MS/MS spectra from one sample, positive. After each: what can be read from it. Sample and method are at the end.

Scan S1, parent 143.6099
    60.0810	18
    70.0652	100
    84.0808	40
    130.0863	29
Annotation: Unassigned. Retention time: 9.1 min.

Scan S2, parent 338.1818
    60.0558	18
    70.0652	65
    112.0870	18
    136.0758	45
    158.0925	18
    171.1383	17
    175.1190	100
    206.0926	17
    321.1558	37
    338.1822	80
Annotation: Likely Kyotorphin, N=C(N)NCCCC(NC(=O)C(N)Cc1ccc(O)cc1)C(=O)O or a close isomer (C15H23N5O4, [M+H]+). Likely class: Carboxylic acids and derivatives. Retention time: 9.2 min.
Assigned peaks: 70.0652 C4H8N+; 112.0870 C5H10N3+; 136.0758 C8H10NO+; 158.0925 C6H12N3O2+; 171.1383 C10H19O2+; 175.1190 C6H15N4O2+; 206.0926 C10H12N3O2+; 321.1558 C15H21N4O4+ loss of NH3; 338.1822 C15H24N5O4+ (precursor)
Possible structures for C15H23N5O4 [M+H]+ (probability): Kyotorphin, N=C(N)NCCCC(NC(=O)C(N)Cc1ccc(O)cc1)C(=O)O 0.79; something else 0.21

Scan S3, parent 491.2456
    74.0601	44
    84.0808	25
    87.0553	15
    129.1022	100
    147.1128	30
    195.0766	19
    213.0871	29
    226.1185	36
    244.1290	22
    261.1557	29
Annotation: Best ion formula, uncertain: C19H35N6O9+. Retention time: 9.1 min.
Assigned peaks: 74.0601 C3H8NO+; 84.0808 C5H10N+; 87.0553 C3H7N2O+; 129.1022 C6H13N2O+; 147.1128 C6H15N2O2+; 195.0766 C9H11N2O3+; 213.0871 C9H13N2O4+; 226.1185 C10H16N3O3+; 244.1290 C10H18N3O4+; 261.1557 C10H21N4O4+

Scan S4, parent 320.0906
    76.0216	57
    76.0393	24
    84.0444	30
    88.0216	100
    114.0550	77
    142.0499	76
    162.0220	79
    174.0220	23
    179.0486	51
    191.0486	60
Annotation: Likely formula C11H17N3O6S ([M+H]+, ion C11H18N3O6S+). Likely class: Carboxylic acids and derivatives. Retention time: 9.3 min.
Assigned peaks: 76.0216 C2H6NS+; 76.0393 C2H6NO2+; 84.0444 C4H6NO+; 88.0216 C3H6NS+; 114.0550 C5H8NO2+; 142.0499 C6H8NO3+; 162.0220 C5H8NO3S+; 174.0220 C6H8NO3S+; 179.0486 C5H11N2O3S+; 191.0486 C6H11N2O3S+
Possible structures for C11H17N3O6S [M+H]+ (probability): NC(CSCN1C(=O)CCC1C(=O)O)C(=O)NCC(=O)O 0.19; something else 0.81

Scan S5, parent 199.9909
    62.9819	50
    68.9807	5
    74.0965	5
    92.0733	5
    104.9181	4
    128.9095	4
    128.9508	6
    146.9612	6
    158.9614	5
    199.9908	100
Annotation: Reads as inorganic or metal-containing ion. Retention time: 9.1 min.

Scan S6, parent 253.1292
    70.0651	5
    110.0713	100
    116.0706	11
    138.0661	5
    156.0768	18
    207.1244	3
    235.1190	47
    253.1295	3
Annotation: Tentatively Histidylproline, NC(Cc1c[nH]cn1)C(=O)N1CCCC1C(=O)O or a related isomer (C11H16N4O3, [M+H]+). Likely class: Carboxylic acids and derivatives. Retention time: 9.2 min.
Assigned peaks: 70.0651 C4H8N+; 110.0713 C5H8N3+; 116.0706 C5H10NO2+; 138.0661 C6H8N3O+; 156.0768 C6H10N3O2+ loss of C5H7NO; 235.1190 C11H15N4O2+ loss of H2O; 253.1295 C11H17N4O3+ (precursor)
Possible structures for C11H16N4O3 [M+H]+ (probability): Histidylproline, NC(Cc1c[nH]cn1)C(=O)N1CCCC1C(=O)O 0.54; Pro-His, O=C(O)C(Cc1cnc[nH]1)NC(=O)C1CCCN1 0.03; something else 0.43

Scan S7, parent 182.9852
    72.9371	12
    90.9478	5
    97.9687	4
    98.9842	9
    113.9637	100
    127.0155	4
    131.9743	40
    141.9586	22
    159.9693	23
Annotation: Reads as inorganic or metal-containing ion. Retention time: 9.0 min.

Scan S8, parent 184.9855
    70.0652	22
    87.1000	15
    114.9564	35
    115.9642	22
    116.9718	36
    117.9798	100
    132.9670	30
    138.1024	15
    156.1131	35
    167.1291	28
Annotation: Reads as inorganic or metal-containing ion. This scan alone may not settle the call. Retention time: 9.2 min.

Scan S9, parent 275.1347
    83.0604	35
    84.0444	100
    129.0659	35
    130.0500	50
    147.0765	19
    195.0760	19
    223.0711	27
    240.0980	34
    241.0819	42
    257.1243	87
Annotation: Tentatively H-Gln-Gln-OH, NC(=O)CCC(N)C(=O)NC(CCC(N)=O)C(=O)O or a related isomer (C10H18N4O5, [M+H]+). Likely class: Carboxylic acids and derivatives. Retention time: 9.3 min.
Assigned peaks: 83.0604 C4H7N2+; 84.0444 C4H6NO+; 129.0659 C5H9N2O2+; 130.0500 C5H8NO3+; 147.0765 C5H11N2O3+; 195.0760 C9H11N2O3+ loss of CH8N2O2; 240.0980 C10H14N3O4+ loss of H2O + NH3; 257.1243 C10H17N4O4+ loss of H2O
Possible structures for C10H18N4O5 [M+H]+ (probability): H-Gln-Gln-OH, NC(=O)CCC(N)C(=O)NC(CCC(N)=O)C(=O)O 0.42; something else 0.58

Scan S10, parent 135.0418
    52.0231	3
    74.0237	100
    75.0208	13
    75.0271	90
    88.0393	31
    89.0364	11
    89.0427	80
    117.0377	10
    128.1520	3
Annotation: Losses from the precursor: CH2O2 to 89.0364, C2H4O2 to 75.0208. By mass alone: 88.0393 C3H6NO2+, 74.0237 C2H4NO2+. Retention time: 9.2 min.

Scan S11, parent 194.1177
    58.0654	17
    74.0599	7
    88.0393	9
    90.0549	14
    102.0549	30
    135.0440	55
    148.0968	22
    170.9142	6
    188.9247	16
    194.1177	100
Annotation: Likely formula C11H15NO2 ([M+H]+, ion C11H16NO2+). Retention time: 9.3 min.
Assigned peaks: 58.0654 C3H8N+; 74.0599 C3H8NO+; 88.0393 C3H6NO2+; 90.0549 C3H8NO2+; 102.0549 C4H8NO2+ loss of C7H8; 135.0440 C8H7O2+ loss of C3H9N; 194.1177 C11H16NO2+ (precursor)
Possible structures for C11H15NO2 [M+H]+ (probability): 1,3-Benzodioxolylbutanamine, CCC(N)Cc1ccc2c(c1)OCO2 0.10; CNC(C)Cc1cccc(C(=O)O)c1 (in silico) 0.03; something else 0.87

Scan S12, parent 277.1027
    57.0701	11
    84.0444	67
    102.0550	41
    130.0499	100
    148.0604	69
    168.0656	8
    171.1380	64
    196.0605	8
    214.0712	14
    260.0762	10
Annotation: [M+H]+ of C10H16N2O7, probably .gamma.-Glutamyl-L-glutamic Acid, NC(CCC(=O)NC(CCC(=O)O)C(=O)O)C(=O)O. Likely class: Carboxylic acids and derivatives. Retention time: 9.3 min.
Assigned peaks: 57.0701 C4H9+; 84.0444 C4H6NO+; 102.0550 C4H8NO2+; 130.0499 C5H8NO3+; 148.0604 C5H10NO4+; 168.0656 C8H10NO3+; 196.0605 C9H10NO4+ loss of CH7NO3; 214.0712 C9H12NO5+ loss of CH5NO2; 260.0762 C10H14NO7+ loss of NH3
Possible structures for C10H16N2O7 [M+H]+ (probability): .gamma.-Glutamyl-L-glutamic Acid, NC(CCC(=O)NC(CCC(=O)O)C(=O)O)C(=O)O 0.80; Glu-glu, NC(CCC(=O)O)C(=O)NC(CCC(=O)O)C(=O)O 0.05; something else 0.15

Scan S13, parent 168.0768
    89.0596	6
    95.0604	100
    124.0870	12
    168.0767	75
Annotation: [M+H]+ of C7H9N3O2, probably Spinacine, O=C(O)C1Cc2[nH]cnc2CN1. Retention time: 9.1 min.
Assigned peaks: 95.0604 C5H7N2+ loss of C2H3NO2; 124.0870 C6H10N3+ loss of CO2; 168.0767 C7H10N3O2+ (precursor)
Possible structures for C7H9N3O2 [M+H]+ (probability): Spinacine, O=C(O)C1Cc2[nH]cnc2CN1 0.88; something else 0.12

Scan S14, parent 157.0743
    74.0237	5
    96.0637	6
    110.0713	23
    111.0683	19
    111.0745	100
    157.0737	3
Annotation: Losses from the precursor: CH2O2 to 111.0683. Retention time: 9.4 min.

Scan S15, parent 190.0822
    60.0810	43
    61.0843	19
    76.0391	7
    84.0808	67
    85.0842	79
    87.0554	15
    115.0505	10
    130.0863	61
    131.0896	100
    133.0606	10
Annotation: The ion is C6H12N3O4+. Another ion of the same compound would help confirm this. Retention time: 9.2 min.

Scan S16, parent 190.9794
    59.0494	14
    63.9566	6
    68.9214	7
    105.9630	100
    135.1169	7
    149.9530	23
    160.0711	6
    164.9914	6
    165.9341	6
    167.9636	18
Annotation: Reads as inorganic or metal-containing ion. Retention time: 9.0 min.

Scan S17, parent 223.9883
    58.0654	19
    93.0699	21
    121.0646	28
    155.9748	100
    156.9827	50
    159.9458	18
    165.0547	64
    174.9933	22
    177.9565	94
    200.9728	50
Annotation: Unassigned. Retention time: 9.1 min.

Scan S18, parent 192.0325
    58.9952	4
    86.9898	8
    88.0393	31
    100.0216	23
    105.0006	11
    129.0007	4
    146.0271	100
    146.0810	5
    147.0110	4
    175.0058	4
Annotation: Tentatively 2-methyl-1,3-thiazolidine-2,4-dicarboxylic acid, CC1(C(=O)O)NC(C(=O)O)CS1 (C6H9NO4S, [M+H]+). Likely class: Carboxylic acids and derivatives. Retention time: 9.4 min.
Assigned peaks: 86.9898 C3H3OS+; 88.0393 C3H6NO2+; 100.0216 C4H6NS+ loss of C2H4O4; 105.0006 C3H5O2S+ loss of C3H5NO2; 129.0007 C5H5O2S+ loss of CH5NO2; 146.0271 C5H8NO2S+ loss of CH2O2; 175.0058 C6H7O4S+ loss of NH3
Possible structures for C6H9NO4S [M+H]+ (probability): 2-methyl-1,3-thiazolidine-2,4-dicarboxylic acid, CC1(C(=O)O)NC(C(=O)O)CS1 0.50; 2-(carboxymethyl)-1,3-thiazolidine-4-carboxylic acid, O=C(O)CC1NC(C(=O)O)CS1 0.08; 2-methyl-1,3-thiazolidine-2,5-dicarboxylic acid, CC1(C(=O)O)NCC(C(=O)O)S1 0.05; thiomorpholine-3,5-dicarboxylic acid, O=C(O)C1CSCC(C(=O)O)N1 0.04; something else 0.33

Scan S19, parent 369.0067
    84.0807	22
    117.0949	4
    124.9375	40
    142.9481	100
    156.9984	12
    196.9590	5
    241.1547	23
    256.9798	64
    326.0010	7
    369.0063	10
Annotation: Reads as inorganic or metal-containing ion. Retention time: 9.1 min.

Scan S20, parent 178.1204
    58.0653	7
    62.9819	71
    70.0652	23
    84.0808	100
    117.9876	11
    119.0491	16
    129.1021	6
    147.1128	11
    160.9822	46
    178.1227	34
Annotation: By mass alone: 147.1128 C6H15N2O2+, 129.1021 C6H13N2O+, 84.0808 C5H10N+, 70.0652 C4H8N+, 58.0653 C3H8N+. Retention time: 9.1 min.

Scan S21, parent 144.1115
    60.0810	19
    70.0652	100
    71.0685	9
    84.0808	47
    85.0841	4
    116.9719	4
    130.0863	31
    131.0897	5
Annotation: By mass alone: 84.0808 C5H10N+, 70.0652 C4H8N+, 60.0810 C3H10N+. Retention time: 9.1 min.

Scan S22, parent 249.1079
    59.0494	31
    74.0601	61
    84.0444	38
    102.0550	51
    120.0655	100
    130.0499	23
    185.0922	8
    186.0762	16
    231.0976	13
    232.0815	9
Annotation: [M+H]+ of C9H16N2O6, probably gamma-glutamylthreonine, CC(O)C(NC(=O)CCC(N)C(=O)O)C(=O)O. Likely class: Carboxylic acids and derivatives. Retention time: 9.3 min.
Assigned peaks: 59.0494 C3H7O+; 74.0601 C3H8NO+; 84.0444 C4H6NO+; 102.0550 C4H8NO2+; 120.0655 C4H10NO3+; 130.0499 C5H8NO3+; 185.0922 C8H13N2O3+ loss of CH2O2 + H2O; 186.0762 C8H12NO4+ loss of CH5NO2; 231.0976 C9H15N2O5+ loss of H2O; 232.0815 C9H14NO6+ loss of NH3
Possible structures for C9H16N2O6 [M+H]+ (probability): gamma-glutamylthreonine, CC(O)C(NC(=O)CCC(N)C(=O)O)C(=O)O 0.77; something else 0.23

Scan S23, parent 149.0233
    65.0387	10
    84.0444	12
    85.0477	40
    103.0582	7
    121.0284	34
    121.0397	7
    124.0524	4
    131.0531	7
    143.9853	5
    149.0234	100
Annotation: The ion is C8H5O3+. Retention time: 9.3 min.

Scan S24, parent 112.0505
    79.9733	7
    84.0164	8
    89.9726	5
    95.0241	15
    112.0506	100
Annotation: Likely formula C4H5N3O ([M+H]+, ion C4H6N3O+). Retention time: 9.0 min.

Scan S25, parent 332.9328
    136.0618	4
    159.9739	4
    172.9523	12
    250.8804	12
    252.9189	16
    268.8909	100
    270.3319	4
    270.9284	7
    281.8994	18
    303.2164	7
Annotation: Reads as inorganic or metal-containing ion. Retention time: 9.3 min.

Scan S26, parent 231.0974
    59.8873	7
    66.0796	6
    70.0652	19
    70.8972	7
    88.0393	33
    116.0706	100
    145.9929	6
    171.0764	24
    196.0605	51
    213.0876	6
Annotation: Tentatively Aspartyl-proline, NC(CC(=O)O)C(=O)N1CCCC1C(=O)O or a related isomer (C9H14N2O5, [M+H]+). Retention time: 9.0 min.
Assigned peaks: 70.0652 C4H8N+; 88.0393 C3H6NO2+; 116.0706 C5H10NO2+; 171.0764 C7H11N2O3+ loss of C2H4O2; 196.0605 C9H10NO4+ loss of H2O + NH3; 213.0876 C9H13N2O4+ loss of H2O
Possible structures for C9H14N2O5 [M+H]+ (probability): Aspartyl-proline, NC(CC(=O)O)C(=O)N1CCCC1C(=O)O 0.70; something else 0.30

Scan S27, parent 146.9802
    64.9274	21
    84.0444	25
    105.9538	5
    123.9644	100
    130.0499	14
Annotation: Unassigned. Retention time: 9.4 min.

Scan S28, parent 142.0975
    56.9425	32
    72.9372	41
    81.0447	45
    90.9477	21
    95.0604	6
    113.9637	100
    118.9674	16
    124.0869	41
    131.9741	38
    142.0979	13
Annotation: Reads as inorganic or metal-containing ion. Retention time: 9.1 min.

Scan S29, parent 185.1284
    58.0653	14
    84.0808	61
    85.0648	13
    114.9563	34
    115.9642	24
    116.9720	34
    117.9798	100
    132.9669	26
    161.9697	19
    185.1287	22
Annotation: Best ion formula, uncertain: C9H17N2O2+. Some main peaks are unassigned, so the spectrum may be mixed. Retention time: 9.0 min.

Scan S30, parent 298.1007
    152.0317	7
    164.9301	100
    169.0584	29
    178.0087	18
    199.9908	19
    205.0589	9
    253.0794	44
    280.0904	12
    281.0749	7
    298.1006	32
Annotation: Likely formula C10H17N3O6 ([M+Na]+, ion C10H17N3NaO6+). Retention time: 9.2 min.
Assigned peaks: 152.0317 C5H7NNaO3+; 169.0584 C5H10N2NaO3+; 178.0087 C3H4N3O6+; 199.9908 C3H3N3NaO6+ loss of C7H14; 205.0589 C8H10N2NaO3+ loss of C2H7NO3; 253.0794 C9H14N2NaO5+ loss of CH3NO; 280.0904 C10H15N3NaO5+ loss of H2O; 281.0749 C10H14N2NaO6+ loss of NH3; 298.1006 C10H17N3NaO6+ (precursor)
Possible structures for C10H17N3O6 [M+Na]+ (probability): gamma-Glutamylglutamine, NC(=O)CCC(NC(=O)CCC(N)C(=O)O)C(=O)O 0.29; glutamyl-gamma-glutamate, NC(CCC(=O)NC(=O)C(N)CCC(=O)O)C(=O)O 0.06; GEQ dipeptide, NC(CCC(=O)NC(=O)CCC(N)C(=O)O)C(=O)O 0.04; something else 0.61

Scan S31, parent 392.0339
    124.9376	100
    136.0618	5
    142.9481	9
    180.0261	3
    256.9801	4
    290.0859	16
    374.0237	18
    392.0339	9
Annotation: Losses from the precursor: H2O to 374.0237. By mass alone: 136.0618 C5H6N5+. Tentative formulas, best first: C11H16N5O5P2S+ (score 0.20, explains 78%). Retention time: 9.0 min.

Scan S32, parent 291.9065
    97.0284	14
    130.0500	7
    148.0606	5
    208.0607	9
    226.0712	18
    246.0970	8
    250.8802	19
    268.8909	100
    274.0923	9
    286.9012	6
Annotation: No confident match or formula. Retention time: 9.2 min.

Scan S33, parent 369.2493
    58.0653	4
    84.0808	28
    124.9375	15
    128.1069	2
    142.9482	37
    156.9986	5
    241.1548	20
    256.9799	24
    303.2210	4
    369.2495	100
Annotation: By mass alone: 128.1069 C7H14NO+, 84.0808 C5H10N+, 58.0653 C3H8N+. Retention time: 9.1 min.

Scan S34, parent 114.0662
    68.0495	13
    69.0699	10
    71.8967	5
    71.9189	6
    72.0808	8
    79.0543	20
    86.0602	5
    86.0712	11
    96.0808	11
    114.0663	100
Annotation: Likely formula C4H7N3O ([M+H]+, ion C4H8N3O+). Retention time: 9.3 min.

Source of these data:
Source: Komagataella phaffii
Instrument: Q Exactive HF
Method: HILIC BEH Amide, positive mode, Q Exactive HF, ddMS2
Title: Komagataella phaffii metabolites BEH Amide 10mM HCOONH4 17min
Accession: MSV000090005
